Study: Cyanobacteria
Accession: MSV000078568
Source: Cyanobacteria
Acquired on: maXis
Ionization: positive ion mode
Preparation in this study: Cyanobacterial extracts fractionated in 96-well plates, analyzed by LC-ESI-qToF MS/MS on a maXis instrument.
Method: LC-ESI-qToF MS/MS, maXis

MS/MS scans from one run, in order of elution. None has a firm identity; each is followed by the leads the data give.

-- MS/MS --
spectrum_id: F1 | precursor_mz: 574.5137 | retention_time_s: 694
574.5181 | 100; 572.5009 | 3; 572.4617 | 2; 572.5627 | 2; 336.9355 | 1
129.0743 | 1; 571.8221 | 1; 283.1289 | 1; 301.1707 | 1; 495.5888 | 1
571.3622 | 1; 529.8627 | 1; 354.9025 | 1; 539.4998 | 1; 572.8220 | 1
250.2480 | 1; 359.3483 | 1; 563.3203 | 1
Best ion formula, uncertain: C35H69NNaO3+. Another ion of the same compound would help confirm this.

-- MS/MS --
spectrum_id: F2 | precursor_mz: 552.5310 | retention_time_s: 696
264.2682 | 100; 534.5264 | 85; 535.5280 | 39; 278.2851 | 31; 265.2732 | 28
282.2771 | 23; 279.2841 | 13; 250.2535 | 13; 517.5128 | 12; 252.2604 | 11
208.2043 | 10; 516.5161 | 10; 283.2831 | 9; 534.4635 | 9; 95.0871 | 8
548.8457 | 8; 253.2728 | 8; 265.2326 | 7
Likely formula C35H69NO3 ([M+H]+, ion C35H70NO3+). Estimated probability 0.81.
Peak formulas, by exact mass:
  95.0871 C7H11+
  208.2043 C14H26N+
  250.2535 C17H32N+
  264.2682 C18H34N+
  278.2851 C19H36N+
  282.2771 C18H36NO+
  516.5161 C35H66NO+ (loss of 2 H2O)
  534.5264 C35H68NO2+ (loss of H2O)

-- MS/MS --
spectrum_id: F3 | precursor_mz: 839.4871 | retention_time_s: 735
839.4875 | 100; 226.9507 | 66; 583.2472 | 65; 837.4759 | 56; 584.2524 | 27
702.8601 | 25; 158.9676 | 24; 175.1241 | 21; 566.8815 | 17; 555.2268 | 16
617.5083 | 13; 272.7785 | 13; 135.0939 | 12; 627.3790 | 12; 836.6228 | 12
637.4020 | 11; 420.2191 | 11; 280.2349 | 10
Best ion formula, uncertain: C46H72NaO12+. A better scan would help confirm this.
